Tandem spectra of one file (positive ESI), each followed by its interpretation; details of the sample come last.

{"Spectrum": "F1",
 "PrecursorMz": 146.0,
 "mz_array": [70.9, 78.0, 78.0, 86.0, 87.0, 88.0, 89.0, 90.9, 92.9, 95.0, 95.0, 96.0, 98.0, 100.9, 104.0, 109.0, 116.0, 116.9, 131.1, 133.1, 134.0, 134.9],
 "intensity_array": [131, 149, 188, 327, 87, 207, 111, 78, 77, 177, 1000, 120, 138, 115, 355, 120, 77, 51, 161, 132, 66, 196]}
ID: Likely inorganic or metal-containing ion. A better scan would help confirm this. Observed at 2.4 min.

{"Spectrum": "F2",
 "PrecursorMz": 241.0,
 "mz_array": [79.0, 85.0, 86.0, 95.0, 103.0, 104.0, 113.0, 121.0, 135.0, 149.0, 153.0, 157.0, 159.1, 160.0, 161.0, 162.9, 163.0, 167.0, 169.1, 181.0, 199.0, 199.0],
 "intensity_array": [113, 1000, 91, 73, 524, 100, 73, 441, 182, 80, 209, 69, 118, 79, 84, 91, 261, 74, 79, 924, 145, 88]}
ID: Likely inorganic or metal-containing ion. A better scan would help confirm this. Observed at 2.5 min.

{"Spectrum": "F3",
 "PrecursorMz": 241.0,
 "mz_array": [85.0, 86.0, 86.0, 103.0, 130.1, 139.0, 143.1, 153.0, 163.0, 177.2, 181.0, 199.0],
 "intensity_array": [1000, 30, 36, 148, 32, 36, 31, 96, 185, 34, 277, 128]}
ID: Likely inorganic or metal-containing ion. Observed at 2.5 min.

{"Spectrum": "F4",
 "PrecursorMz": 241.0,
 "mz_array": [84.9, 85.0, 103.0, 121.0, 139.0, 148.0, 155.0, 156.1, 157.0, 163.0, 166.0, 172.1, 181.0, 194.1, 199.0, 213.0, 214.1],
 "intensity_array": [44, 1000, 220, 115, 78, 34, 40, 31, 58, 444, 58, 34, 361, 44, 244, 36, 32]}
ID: Likely inorganic or metal-containing ion. Observed at 2.5 min.

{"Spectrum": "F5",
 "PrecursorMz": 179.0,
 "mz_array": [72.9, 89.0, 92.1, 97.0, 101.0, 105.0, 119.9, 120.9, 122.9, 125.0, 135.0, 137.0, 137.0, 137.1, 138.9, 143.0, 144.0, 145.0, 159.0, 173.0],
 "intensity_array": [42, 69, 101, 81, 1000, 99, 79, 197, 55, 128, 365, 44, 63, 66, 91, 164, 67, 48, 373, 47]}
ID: The ion is C4H12NaO2S2+. This ion alone may not settle the call. Observed at 2.5 min.

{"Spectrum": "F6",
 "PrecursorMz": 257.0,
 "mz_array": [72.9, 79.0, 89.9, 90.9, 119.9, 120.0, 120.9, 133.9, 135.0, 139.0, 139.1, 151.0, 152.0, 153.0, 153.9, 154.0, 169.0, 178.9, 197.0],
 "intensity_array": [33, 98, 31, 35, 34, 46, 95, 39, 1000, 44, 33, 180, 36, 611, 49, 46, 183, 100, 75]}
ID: Likely inorganic or metal-containing ion. Observed at 2.5 min.

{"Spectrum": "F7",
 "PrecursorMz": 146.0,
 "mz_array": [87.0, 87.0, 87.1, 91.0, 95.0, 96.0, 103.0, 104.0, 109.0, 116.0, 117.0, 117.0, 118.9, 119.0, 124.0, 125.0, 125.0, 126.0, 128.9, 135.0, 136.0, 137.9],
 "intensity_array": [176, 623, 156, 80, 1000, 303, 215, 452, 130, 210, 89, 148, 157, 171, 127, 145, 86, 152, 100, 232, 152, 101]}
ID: Likely inorganic or metal-containing ion. A better scan would help confirm this. Observed at 2.6 min.

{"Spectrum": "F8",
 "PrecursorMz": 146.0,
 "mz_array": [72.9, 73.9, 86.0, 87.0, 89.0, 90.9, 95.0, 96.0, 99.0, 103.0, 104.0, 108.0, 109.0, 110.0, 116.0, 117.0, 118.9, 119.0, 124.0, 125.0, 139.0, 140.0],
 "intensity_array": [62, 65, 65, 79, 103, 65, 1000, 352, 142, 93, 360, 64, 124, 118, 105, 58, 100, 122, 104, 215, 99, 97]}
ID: Likely inorganic or metal-containing ion. A better scan would help confirm this. Observed at 2.6 min.

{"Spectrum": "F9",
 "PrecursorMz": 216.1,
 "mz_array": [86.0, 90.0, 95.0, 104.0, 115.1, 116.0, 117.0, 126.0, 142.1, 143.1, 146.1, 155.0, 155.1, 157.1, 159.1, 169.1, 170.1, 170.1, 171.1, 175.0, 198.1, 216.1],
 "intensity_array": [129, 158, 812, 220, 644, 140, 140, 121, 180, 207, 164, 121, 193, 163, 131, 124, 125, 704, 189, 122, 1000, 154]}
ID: Tentative composition C13H14NO2+. Observed at 3.0 min.

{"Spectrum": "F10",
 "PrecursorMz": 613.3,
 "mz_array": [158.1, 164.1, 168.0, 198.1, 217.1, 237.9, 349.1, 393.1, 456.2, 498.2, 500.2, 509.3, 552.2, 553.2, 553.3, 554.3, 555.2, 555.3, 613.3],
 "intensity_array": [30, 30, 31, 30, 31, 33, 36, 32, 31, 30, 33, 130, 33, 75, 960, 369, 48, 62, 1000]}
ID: [M+Na]+ of C32H46O10, probably CC(=O)OC(C)(C)C=CC(=O)C(C)(O)C1C(O)CC2(C)C3CC=C(C(C)(C)C(=O)O)C(CC(=O)O)C3(C)C(=O)CC12C. Observed at 3.1 min.
Candidates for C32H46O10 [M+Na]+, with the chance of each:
  CC(=O)OC(C)(C)C=CC(=O)C(C)(O)C1C(O)CC2(C)C3CC=C(C(C)(C)C(=O)O)C(CC(=O)O)C3(C)C(=O)CC12C, p=0.79
  something else, p=0.21

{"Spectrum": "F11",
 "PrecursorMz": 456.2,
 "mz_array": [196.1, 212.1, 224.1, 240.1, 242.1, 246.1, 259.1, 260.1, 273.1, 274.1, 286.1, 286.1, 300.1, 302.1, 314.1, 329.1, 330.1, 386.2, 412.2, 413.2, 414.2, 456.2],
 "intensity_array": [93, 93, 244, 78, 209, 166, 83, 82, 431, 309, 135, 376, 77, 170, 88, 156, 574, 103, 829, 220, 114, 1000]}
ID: C25H30NO7+; most likely C25H29NO7 as [M+H]+. No structure assigned. Observed at 3.3 min.
Candidates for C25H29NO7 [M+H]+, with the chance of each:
  CCCCCCCC(=O)C1=C2C=C3C=C(C=CC(=O)O)N(CCO)C=C3C(=O)C2(C)OC1=O (in silico), p=0.13
  something else, p=0.87

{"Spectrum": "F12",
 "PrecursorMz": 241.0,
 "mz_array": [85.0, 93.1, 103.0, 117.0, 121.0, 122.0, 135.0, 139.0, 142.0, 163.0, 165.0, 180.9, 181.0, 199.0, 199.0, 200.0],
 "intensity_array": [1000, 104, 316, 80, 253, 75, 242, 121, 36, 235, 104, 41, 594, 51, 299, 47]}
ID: Likely inorganic or metal-containing ion. Observed at 3.3 min.

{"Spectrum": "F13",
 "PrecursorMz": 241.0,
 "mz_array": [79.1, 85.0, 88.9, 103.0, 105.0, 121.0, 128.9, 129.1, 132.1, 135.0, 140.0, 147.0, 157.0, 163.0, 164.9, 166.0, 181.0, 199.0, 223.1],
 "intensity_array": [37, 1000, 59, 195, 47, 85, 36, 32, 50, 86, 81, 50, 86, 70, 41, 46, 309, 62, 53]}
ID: Likely inorganic or metal-containing ion. A better scan would help confirm this. Observed at 3.4 min.

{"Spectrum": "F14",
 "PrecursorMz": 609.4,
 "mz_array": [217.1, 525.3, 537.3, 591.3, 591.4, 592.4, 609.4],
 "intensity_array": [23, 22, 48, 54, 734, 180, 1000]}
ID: C35H54NaO7+; most likely C35H54O7 as [M+Na]+. No structure assigned. Observed at 4.6 min.

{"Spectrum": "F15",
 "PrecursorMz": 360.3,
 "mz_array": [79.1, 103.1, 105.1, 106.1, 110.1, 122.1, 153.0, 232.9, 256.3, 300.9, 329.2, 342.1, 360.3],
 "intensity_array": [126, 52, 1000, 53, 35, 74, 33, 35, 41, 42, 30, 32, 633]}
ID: Tentative composition C24H42NO+. A better scan would help confirm this. Observed at 5.1 min.

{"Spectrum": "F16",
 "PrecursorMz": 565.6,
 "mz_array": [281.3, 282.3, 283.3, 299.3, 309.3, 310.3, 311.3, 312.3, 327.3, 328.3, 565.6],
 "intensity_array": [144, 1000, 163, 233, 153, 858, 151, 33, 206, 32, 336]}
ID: [M+H]+ of C36H72N2O2; probably N-[2-(hexadecanoylamino)ethyl]octadecanamide, CCCCCCCCCCCCCCCCCC(=O)NCCNC(=O)CCCCCCCCCCCCCCC or a near isomer. Likely class: Fatty Acyls. Observed at 5.7 min.
Candidates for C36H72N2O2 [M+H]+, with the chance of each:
  N-[2-(hexadecanoylamino)ethyl]octadecanamide, CCCCCCCCCCCCCCCCCC(=O)NCCNC(=O)CCCCCCCCCCCCCCC, p=0.73
  something else, p=0.27

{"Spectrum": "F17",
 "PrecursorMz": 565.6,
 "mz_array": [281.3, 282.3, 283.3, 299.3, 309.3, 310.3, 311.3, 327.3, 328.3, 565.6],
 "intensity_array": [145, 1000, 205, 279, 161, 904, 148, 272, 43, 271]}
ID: Tentatively N-[2-(hexadecanoylamino)ethyl]octadecanamide, CCCCCCCCCCCCCCCCCC(=O)NCCNC(=O)CCCCCCCCCCCCCCC or a related isomer (C36H72N2O2, [M+H]+). A better scan would help confirm this. Observed at 5.7 min.
Candidates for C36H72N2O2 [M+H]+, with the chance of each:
  N-[2-(hexadecanoylamino)ethyl]octadecanamide, CCCCCCCCCCCCCCCCCC(=O)NCCNC(=O)CCCCCCCCCCCCCCC, p=0.69
  something else, p=0.31

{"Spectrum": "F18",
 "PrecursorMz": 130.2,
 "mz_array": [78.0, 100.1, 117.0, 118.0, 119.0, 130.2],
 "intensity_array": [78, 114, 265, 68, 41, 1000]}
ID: Tentative composition C8H20N+. Observed at 6.3 min.

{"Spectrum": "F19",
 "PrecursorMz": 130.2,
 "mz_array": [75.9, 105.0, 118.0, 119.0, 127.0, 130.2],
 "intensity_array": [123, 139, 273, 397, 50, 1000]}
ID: Tentative composition C8H20N+. Observed at 6.4 min.

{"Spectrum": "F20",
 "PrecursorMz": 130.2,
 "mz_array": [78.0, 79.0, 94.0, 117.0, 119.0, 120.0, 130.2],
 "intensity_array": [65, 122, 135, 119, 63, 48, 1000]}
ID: Tentative composition C8H20N+. Observed at 6.5 min.

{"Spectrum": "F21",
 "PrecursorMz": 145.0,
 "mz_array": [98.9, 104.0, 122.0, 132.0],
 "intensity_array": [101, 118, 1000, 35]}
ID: Probably not a sample metabolite as such: chromium adduct ion, CrC2H7NO3+. A better scan would help confirm this. Observed at 6.5 min.

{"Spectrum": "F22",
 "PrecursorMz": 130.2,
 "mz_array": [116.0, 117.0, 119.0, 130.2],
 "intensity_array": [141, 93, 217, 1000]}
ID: Tentative composition C8H20N+. A better scan would help confirm this. Observed at 6.5 min.

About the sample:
Instrument: Maxis II HD Bruker q-TOF
Study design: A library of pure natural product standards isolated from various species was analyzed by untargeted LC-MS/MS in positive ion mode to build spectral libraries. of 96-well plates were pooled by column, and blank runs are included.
Sample: run type: standard
Study: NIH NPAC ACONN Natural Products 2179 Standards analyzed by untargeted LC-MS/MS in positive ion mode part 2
